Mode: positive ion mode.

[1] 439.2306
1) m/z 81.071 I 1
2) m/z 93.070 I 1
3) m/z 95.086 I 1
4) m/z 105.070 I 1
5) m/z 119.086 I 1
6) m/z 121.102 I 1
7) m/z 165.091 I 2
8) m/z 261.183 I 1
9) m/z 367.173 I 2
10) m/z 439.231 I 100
Fragments with one fitting formula: 121.102 C9H13+, 119.086 C9H11+, 105.070 C8H9+, 95.086 C7H11+, 93.070 C7H9+, 81.071 C6H9+. Energy setting: 27.5.

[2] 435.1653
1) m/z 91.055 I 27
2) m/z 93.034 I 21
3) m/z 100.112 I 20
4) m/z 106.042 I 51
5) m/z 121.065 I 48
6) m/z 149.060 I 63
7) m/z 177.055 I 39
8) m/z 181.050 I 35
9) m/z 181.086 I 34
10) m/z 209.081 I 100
Likely formula C22H26O9 ([M+H]+, ion C22H27O9+). (p = 0.78). Energy setting: 27.5.
Peak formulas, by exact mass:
- 91.055 C7H7+
- 93.034 C6H5O+
- 106.042 C7H6O+•
- 121.065 C8H9O+
- 149.060 C9H9O2+
- 177.055 C10H9O3+
- 181.050 C9H9O4+
- 181.086 C10H13O3+
- 209.081 C11H13O4+

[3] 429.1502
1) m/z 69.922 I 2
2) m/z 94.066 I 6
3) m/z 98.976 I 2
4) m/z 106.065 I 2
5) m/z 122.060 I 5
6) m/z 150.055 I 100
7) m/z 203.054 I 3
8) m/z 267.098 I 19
Mass differences fit C6H10O5 to 267.098. Ranked ion formulas (unconfirmed): C18H25N2O10+ (score 0.62, explains 75%). If right, neutral C18H24N2O10, [M+H]+. If C18H25N2O10+: main product ions: 267.098 C12H15N2O5+, 150.055 C8H8NO2+, 122.060 C7H8NO+, 94.066 C6H8N+. Energy setting: 27.5.

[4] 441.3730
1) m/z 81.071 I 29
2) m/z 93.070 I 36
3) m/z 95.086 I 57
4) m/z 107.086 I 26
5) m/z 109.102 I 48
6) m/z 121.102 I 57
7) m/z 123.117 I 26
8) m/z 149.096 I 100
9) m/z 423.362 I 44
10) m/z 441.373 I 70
Ion formula probably C30H49O2+. The call may need more than this one scan. (p = 0.63). Energy setting: 27.5.
Peak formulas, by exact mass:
- 81.071 C6H9+
- 93.070 C7H9+
- 95.086 C7H11+
- 107.086 C8H11+
- 109.102 C8H13+
- 121.102 C9H13+
- 123.117 C9H15+
- 149.096 C10H13O+
- 423.362 C30H47O+ (H2O lost)
- 441.373 C30H49O2+ (precursor)

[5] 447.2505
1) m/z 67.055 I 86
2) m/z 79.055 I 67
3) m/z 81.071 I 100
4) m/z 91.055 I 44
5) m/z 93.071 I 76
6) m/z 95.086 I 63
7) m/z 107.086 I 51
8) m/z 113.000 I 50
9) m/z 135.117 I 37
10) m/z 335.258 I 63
Ion formula probably C22H40O7P+. (p = 0.54). Energy setting: 27.5.
Peak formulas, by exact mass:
- 67.055 C5H7+
- 79.055 C6H7+
- 81.071 C6H9+
- 91.055 C7H7+
- 93.071 C7H9+
- 95.086 C7H11+
- 107.086 C8H11+
- 113.000 CH6O4P+
- 135.117 C10H15+
- 335.258 C21H35O3+ (CH5O4P lost)
Structure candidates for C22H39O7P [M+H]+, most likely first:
- CCC=CCC=CCC=CCCCCCCCC(=O)OCC(O)COP(=O)(O)OC (in silico): 0.17
- other: 0.83

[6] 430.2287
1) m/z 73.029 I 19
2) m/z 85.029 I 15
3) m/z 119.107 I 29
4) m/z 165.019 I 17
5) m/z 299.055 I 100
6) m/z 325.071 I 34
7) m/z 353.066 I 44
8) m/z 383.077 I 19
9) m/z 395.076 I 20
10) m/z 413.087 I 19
Fragments with one fitting formula: 119.107 C6H15O2+. Energy setting: 27.5.

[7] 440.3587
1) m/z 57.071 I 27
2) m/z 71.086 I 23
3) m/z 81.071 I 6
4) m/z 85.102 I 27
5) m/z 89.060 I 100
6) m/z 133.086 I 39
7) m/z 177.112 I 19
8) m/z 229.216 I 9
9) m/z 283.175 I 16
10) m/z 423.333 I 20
Tentatively CCCCCCCCCCOCCOCCOCCOCCOCCOCCO or a related isomer (C22H46O7, [M+NH4]+). (p = 0.62). Energy setting: 27.5.
Peak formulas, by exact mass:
- 57.071 C4H9+
- 71.086 C5H11+
- 81.071 C6H9+
- 85.102 C6H13+
- 89.060 C4H9O2+
- 133.086 C6H13O3+
- 177.112 C8H17O4+
- 229.216 C14H29O2+
- 283.175 C12H27O7+ (C10H23N lost)
- 423.333 C22H47O7+ (NH3 lost)
Structure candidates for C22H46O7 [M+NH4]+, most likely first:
- CCCCCCCCCCOCCOCCOCCOCCOCCOCCO: 0.62
- CC(C)CCCCCCCOCCOCCOCCOCCOCCOCCO: 0.06
- other: 0.32

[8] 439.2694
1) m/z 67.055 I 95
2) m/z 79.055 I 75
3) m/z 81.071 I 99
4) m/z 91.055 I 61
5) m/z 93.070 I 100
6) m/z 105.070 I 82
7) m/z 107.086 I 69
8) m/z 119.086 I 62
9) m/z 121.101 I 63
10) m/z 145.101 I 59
Likely formula C24H38O7 ([M+H]+, ion C24H39O7+). (p = 0.82). Energy setting: 27.5.
Peak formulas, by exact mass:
- 67.055 C5H7+
- 79.055 C6H7+
- 81.071 C6H9+
- 91.055 C7H7+
- 93.070 C7H9+
- 105.070 C8H9+
- 107.086 C8H11+
- 119.086 C9H11+
- 121.101 C9H13+
- 145.101 C11H13+

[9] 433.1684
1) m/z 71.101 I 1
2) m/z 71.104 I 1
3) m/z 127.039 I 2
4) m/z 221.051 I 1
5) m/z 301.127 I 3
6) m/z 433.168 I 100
Likely formula C17H30O11 ([M+Na]+, ion C17H30NaO11+). (p = 0.72). Energy setting: 27.5.
Peak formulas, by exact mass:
- 127.039 C6H7O3+
- 301.127 C12H22NaO7+ (C5H8O4 lost)
- 433.168 C17H30NaO11+ (precursor)
Structure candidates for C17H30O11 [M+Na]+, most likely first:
- CC(=O)OC1C(OCC(C)C)OC(COC2OCC(O)(CO)C2O)C(O)C1O (in silico): 0.07
- CC(C)C(C)C(=O)OC1OC(CO)C(O)C(OC2OC(CO)C(O)C2O)C1O: 0.05
- other: 0.88

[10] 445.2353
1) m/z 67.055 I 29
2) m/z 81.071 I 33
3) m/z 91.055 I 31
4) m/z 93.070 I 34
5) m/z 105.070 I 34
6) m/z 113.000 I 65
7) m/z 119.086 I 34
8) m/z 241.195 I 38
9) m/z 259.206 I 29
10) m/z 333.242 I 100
Likely formula C22H37O7P ([M+H]+, ion C22H38O7P+). (p = 0.84). Energy setting: 27.5.
Peak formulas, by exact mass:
- 67.055 C5H7+
- 81.071 C6H9+
- 91.055 C7H7+
- 93.070 C7H9+
- 105.070 C8H9+
- 113.000 CH6O4P+
- 119.086 C9H11+
- 241.195 C18H25+
- 259.206 C18H27O+ (C4H11O6P lost)
- 333.242 C21H33O3+ (CH5O4P lost)
Structure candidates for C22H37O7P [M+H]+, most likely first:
- CCC=CCC=CCC=CCC=CCCCCC(=O)OCC(O)COP(=O)(O)OC (in silico): 0.08
- CCC=CCC=CCC=CCC=CCCCCC(=O)OC(CO)COP(=O)(O)OC (in silico): 0.03
- other: 0.89

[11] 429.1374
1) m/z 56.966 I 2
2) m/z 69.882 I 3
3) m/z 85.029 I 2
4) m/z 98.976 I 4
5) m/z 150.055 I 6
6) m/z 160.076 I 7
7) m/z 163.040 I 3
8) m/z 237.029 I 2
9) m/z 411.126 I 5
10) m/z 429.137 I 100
Mass differences fit H2O to 411.126. Fragments with one fitting formula: 85.029 C4H5O2+. Energy setting: 27.5.

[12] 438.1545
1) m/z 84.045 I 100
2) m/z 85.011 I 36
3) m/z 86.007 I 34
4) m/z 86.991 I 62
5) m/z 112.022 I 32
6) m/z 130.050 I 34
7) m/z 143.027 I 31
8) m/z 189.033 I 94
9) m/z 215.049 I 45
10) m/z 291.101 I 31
Likely formula C16H27N3O9S ([M+H]+, ion C16H28N3O9S+). (p = 0.77). Energy setting: 27.5.
Peak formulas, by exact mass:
- 84.045 C4H6NO+
- 85.011 C4H5S+
- 86.007 C3H4NS+
- 86.991 C3H3OS+
- 112.022 C5H6NS+
- 130.050 C5H8NO3+
- 143.027 C5H7N2OS+
- 291.101 C11H19N2O5S+ (C5H9NO4 lost)

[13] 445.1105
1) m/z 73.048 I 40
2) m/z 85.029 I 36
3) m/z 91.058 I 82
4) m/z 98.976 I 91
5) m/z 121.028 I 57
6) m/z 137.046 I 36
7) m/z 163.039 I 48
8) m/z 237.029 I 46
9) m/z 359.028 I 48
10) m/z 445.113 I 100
Fragments with one fitting formula: 137.046 C5H5N4O+. Energy setting: 27.5.

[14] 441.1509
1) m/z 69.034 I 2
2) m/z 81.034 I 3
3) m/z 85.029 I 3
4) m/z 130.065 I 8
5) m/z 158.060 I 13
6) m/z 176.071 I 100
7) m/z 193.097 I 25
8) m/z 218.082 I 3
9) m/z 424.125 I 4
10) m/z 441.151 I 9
Ranked ion formulas (unconfirmed): C19H25N2O10+ (score 0.85, explains 85%); C20H29N2O5S2+ (score 0.11, explains 88%). If right, neutral C19H24N2O10, [M+H]+. If C19H25N2O10+: fragments: 424.125 C19H22NO10+, 193.097 C10H13N2O2+, 176.071 C10H10NO2+, 158.060 C10H8NO+, 130.065 C9H8N+. Energy setting: 27.5.

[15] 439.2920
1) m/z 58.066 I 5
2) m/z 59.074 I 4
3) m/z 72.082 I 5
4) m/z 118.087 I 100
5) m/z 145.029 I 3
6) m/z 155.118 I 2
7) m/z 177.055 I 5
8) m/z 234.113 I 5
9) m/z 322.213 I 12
Ranked ion formulas (unconfirmed): C22H39N4O5+ (score 0.75, explains 72%). If right, neutral C22H38N4O5, [M+H]+. If C22H39N4O5+: peaks explained: 322.213 C17H28N3O3+, 234.113 C13H16NO3+, 177.055 C10H9O3+, 118.087 C5H12NO2+, 72.082 C4H10N+, 58.066 C3H8N+. Energy setting: 27.5.

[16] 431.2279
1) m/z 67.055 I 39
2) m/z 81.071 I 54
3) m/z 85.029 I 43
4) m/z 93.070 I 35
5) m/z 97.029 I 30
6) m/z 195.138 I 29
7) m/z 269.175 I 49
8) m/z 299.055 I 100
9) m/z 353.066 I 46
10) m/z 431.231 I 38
Mass differences fit C6H10O5 to 269.175. Fragments with one fitting formula: 97.029 C5H5O2+, 93.070 C7H9+. Energy setting: 27.5.

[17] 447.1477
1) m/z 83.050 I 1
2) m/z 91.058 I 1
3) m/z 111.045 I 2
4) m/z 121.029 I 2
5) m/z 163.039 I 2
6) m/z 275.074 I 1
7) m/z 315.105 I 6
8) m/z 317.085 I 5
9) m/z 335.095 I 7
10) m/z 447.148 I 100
Mass differences fit C5H8O4 to 315.105. Fragments with one fitting formula: 111.045 C6H7O2+, 83.050 C5H7O+. Energy setting: 27.5.

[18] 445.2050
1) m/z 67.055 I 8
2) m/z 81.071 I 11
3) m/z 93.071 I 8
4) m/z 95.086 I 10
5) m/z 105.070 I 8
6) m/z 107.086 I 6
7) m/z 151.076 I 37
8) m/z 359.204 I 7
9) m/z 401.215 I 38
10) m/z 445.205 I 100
Mass differences fit CO2 to 401.215, C3H2O3 to 359.204. Fragments with one fitting formula: 151.076 C9H11O2+, 105.070 C8H9+, 95.086 C7H11+, 93.071 C7H9+. Ranked ion formulas (unconfirmed): C19H34NaO10+ (score 0.20, explains 65%); C25H33O5S+ (score 0.11, explains 65%). Energy setting: 27.5.

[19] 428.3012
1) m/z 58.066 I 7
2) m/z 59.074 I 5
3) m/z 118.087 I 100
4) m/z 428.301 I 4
Ion formula probably C23H42NO6+. (p = 0.81). Energy setting: 27.5.
Peak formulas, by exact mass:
- 58.066 C3H8N+
- 118.087 C5H12NO2+
- 428.301 C23H42NO6+ (precursor)

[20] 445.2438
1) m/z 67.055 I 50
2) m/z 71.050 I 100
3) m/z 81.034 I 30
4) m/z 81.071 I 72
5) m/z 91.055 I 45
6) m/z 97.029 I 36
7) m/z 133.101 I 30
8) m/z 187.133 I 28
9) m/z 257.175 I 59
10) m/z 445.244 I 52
Fragments with one fitting formula: 133.101 C10H13+, 97.029 C5H5O2+, 91.055 C7H7+. Commonly read as 91.055 (benzyl or tropylium), though other structures fit. Energy setting: 27.5.

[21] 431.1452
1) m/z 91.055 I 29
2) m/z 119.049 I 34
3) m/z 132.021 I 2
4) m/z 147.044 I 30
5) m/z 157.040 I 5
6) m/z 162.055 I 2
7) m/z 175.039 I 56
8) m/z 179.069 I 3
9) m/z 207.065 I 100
Ion formula probably C21H23N2O8+. (p = 0.90). Energy setting: 27.5.
Peak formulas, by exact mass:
- 91.055 C7H7+
- 119.049 C8H7O+
- 147.044 C9H7O2+
- 157.040 C9H5N2O+
- 175.039 C10H7O3+
- 207.065 C11H11O4+

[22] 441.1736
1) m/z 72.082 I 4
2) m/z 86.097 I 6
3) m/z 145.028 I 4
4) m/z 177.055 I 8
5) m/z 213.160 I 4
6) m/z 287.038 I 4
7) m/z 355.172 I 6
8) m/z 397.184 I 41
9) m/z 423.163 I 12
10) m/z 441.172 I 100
Mass differences fit H2O to 423.163, CO2 to 397.184. Fragments with one fitting formula: 86.097 C5H12N+. Commonly read as 86.097 (leucine or isoleucine immonium), though other structures fit. Energy setting: 27.5.

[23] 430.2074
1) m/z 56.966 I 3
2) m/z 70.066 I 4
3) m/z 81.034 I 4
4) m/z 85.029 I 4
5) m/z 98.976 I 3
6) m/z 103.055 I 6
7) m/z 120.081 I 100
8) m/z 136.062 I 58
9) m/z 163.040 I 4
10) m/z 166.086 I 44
Fragments with one fitting formula: 136.062 C5H6N5+, 120.081 C8H10N+, 103.055 C8H7+. Commonly read as 136.062 (protonated adenine), 120.081 (phenylalanine immonium), though other structures fit. Energy setting: 27.5.

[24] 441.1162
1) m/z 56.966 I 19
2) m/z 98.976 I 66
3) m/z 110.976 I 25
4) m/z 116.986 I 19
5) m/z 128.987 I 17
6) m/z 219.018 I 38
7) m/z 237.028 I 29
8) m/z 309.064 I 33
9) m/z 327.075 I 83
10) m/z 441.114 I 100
Unassigned. Energy setting: 27.5.

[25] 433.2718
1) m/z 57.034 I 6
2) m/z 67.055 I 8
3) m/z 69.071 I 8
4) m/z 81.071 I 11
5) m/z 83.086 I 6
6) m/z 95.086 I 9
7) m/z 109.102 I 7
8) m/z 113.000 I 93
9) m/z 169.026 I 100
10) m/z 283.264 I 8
Likely formula C22H41O6P ([M+H]+, ion C22H42O6P+). (p = 0.83). Energy setting: 27.5.
Peak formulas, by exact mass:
- 57.034 C3H5O+
- 67.055 C5H7+
- 69.071 C5H9+
- 81.071 C6H9+
- 83.086 C6H11+
- 95.086 C7H11+
- 109.102 C8H13+
- 113.000 CH6O4P+
- 169.026 C4H10O5P+
- 283.264 C18H35O2+ (C4H7O4P lost)
Structure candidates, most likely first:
- CCCCCCCCC=CCCCCCCCC(=O)OCC1COP(=O)(OC)O1 as [M+H]+: 0.26
- CCCCCC=CCC=CCCCCCCC=COCC(O)COP(=O)(O)OC as [M+H]+ (in silico): 0.09
- CCCCCCCCC=CCCCCCCCC(=O)OCC(O)COP(=O)(O)OC as [M+H-H2O]+: 0.03
- other: 0.62

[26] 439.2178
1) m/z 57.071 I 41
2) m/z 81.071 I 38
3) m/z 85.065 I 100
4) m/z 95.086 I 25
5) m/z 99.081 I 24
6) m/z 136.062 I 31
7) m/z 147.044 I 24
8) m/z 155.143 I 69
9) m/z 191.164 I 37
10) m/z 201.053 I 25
Fragments with one fitting formula: 155.143 C10H19O+, 136.062 C5H6N5+, 99.081 C6H11O+, 95.086 C7H11+, 85.065 C5H9O+. Commonly read as 136.062 (protonated adenine), though other structures fit. Energy setting: 27.5.

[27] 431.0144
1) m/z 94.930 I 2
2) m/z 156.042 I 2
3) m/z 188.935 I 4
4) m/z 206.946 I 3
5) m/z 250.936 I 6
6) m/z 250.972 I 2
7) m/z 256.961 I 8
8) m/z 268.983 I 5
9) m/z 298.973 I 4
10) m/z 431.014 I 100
Reads as inorganic or metal-containing ion. (p = 0.65). Energy setting: 27.5.

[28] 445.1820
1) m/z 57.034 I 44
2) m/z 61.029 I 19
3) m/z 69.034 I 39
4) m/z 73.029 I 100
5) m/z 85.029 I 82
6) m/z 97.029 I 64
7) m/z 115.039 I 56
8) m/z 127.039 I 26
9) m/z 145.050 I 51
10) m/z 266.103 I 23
Tentatively Vicianin, N#CC(OC1OC(COC2OCC(O)C(O)C2O)C(O)C(O)C1O)c1ccccc1 or a related isomer (C19H25NO10, [M+NH4]+). (p = 0.51). Energy setting: 27.5.
Peak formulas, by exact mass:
- 57.034 C3H5O+
- 61.029 C2H5O2+
- 69.034 C4H5O+
- 73.029 C3H5O2+
- 85.029 C4H5O2+
- 97.029 C5H5O2+
- 115.039 C5H7O3+
- 127.039 C6H7O3+
- 145.050 C6H9O4+
- 266.103 C13H16NO5+ (C6H13NO5 lost)
Structure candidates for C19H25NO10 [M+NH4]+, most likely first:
- Vicianin, N#CC(OC1OC(COC2OCC(O)C(O)C2O)C(O)C(O)C1O)c1ccccc1: 0.38
- N#CCc1ccc(OC2OC(COC3OCC(O)C(O)C3O)C(O)C(O)C2O)cc1 (in silico): 0.04
- other: 0.58

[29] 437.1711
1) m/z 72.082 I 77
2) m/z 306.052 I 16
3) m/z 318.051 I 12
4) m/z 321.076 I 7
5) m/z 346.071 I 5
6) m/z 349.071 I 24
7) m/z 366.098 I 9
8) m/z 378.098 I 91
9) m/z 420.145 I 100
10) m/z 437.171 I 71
Likely formula C24H24N2O6 ([M+H]+, ion C24H25N2O6+). (p = 0.85). Energy setting: 27.5.
Peak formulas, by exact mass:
- 72.082 C4H10N+
- 306.052 C18H10O5+•
- 321.076 C19H13O5+ (C5H12N2O lost)
- 349.071 C20H13O6+ (C4H12N2 lost)
- 366.098 C20H16NO6+ (C4H9N lost)
- 378.098 C21H16NO6+ (C3H9N lost)
- 420.145 C24H22NO6+ (NH3 lost)
- 437.171 C24H25N2O6+ (precursor)

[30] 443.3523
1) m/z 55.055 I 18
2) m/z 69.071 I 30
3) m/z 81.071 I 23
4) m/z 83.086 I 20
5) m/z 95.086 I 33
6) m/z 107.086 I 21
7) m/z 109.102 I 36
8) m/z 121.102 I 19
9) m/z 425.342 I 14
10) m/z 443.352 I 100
Likely formula C29H46O3 ([M+H]+, ion C29H47O3+). (p = 0.82). Energy setting: 27.5.
Peak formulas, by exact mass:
- 55.055 C4H7+
- 69.071 C5H9+
- 81.071 C6H9+
- 83.086 C6H11+
- 95.086 C7H11+
- 107.086 C8H11+
- 109.102 C8H13+
- 121.102 C9H13+
- 425.342 C29H45O2+ (H2O lost)
- 443.352 C29H47O3+ (precursor)
Structure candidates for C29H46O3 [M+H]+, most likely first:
- C=C(C)C1CCC2(C)CCC3(C)C(CCC4C5(C)C(O)OC(=O)C(C)(C)C5CCC43C)C12: 0.08
- CC1(C)CCC23CCC4C5(C)CCC6C(C)(C)C(O)CCC6(C)C5CCC4(OC2=O)C3C1: 0.03
- other: 0.89

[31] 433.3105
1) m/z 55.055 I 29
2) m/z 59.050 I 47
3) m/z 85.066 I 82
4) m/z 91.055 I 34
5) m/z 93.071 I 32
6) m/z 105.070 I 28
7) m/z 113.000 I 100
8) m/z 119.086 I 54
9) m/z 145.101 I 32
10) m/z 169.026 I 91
Ion formula probably C30H41O2+. Class: Prenol lipids. (p = 0.81). Energy setting: 27.5.
Peak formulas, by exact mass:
- 55.055 C4H7+
- 59.050 C3H7O+
- 85.066 C5H9O+
- 91.055 C7H7+
- 93.071 C7H9+
- 105.070 C8H9+
- 119.086 C9H11+
- 145.101 C11H13+
Structure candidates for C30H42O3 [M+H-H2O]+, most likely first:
- CC(C=CC=C(C)C=CC1=C(C)CC(O)CC1(C)C)=CC=CC=C(C)C=CC(=O)C(C)(C)O: 0.06
- CC(C=CC=C(C)C=CC12OC1(C)CC(O)CC2(C)C)=CC=CC=C(C)C=CC=C(C)CO (in silico): 0.05
- other: 0.89

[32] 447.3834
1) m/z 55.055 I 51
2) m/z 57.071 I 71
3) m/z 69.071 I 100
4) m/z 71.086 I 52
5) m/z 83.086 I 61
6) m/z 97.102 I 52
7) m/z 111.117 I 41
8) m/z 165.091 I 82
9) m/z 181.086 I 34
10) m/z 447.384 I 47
Likely formula C29H50O3 ([M+H]+, ion C29H51O3+). (p = 0.72). Energy setting: 27.5.
Peak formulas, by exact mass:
- 55.055 C4H7+
- 57.071 C4H9+
- 69.071 C5H9+
- 71.086 C5H11+
- 83.086 C6H11+
- 97.102 C7H13+
- 111.117 C8H15+
- 165.091 C10H13O2+
- 181.086 C10H13O3+
- 447.384 C29H51O3+ (precursor)
Structure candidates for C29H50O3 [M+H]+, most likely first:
- Tocopherylquinone, CC1=C(C)C(=O)C(CCC(C)(O)CCCC(C)CCCC(C)CCCC(C)C)=C(C)C1=O: 0.30
- Cc1c(O)c(C)c2c(c1CO)OC(C)(CCCC(C)CCCC(C)CCCC(C)C)CC2: 0.16
- CC1=C(C)C2(O)OC(C)(CCCC(C)CCCC(C)CCCC(C)C)CCC2=C(C)C1=O: 0.10
- CC1=C(C)C2=C(CCC(C)(CCCC(C)CCCC(C)CCCC(C)C)O2)C(C)(O)C1=O: 0.07
- Cc1c(C)c2c(c(C)c1OO)CCC(C)(CCCC(C)CCCC(C)CCCC(C)C)O2: 0.06
- other: 0.31

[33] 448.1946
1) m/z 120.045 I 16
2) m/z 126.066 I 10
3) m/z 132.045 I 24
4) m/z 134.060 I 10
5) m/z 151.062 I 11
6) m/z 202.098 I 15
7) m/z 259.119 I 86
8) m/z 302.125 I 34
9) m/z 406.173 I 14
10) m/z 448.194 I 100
Tentatively NC1=NC2NCC(CNc3ccc(C(=O)NC(CCC(=O)O)C(=O)O)cc3)NC2C(=O)N1 or a related isomer (C19H25N7O6, [M+H]+). Class: Carboxylic acids and derivatives. (p = 0.51). Energy setting: 27.5.
Peak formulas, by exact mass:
- 120.045 C7H6NO+
- 126.066 C5H8N3O+
- 132.045 C8H6NO+
- 134.060 C8H8NO+
- 151.062 C6H7N4O+
- 202.098 C11H12N3O+
- 259.119 C13H15N4O2+ (C6H11N3O4 lost)
- 302.125 C14H16N5O3+ (C5H10N2O3 lost)
- 406.173 C18H24N5O6+ (CH2N2 lost)
- 448.194 C19H26N7O6+ (precursor)
Structure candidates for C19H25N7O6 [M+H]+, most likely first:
- NC1=NC2NCC(CNc3ccc(C(=O)NC(CCC(=O)O)C(=O)O)cc3)NC2C(=O)N1: 0.37
- other: 0.63

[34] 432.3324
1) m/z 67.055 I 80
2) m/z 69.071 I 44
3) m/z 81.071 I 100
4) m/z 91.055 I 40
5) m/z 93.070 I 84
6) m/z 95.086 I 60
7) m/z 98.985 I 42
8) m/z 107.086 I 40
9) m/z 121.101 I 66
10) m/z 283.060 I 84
Fragments with one fitting formula: 121.101 C9H13+, 107.086 C8H11+, 95.086 C7H11+, 93.070 C7H9+, 91.055 C7H7+. Commonly read as 91.055 (benzyl or tropylium), though other structures fit. Energy setting: 27.5.

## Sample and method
Source given for the study: Phyllostachys edulis
Mass spectrometer: Q Exactive
Study: Reference metabolome of Phyllostachys edulis, several tissues, redundant spectra removed
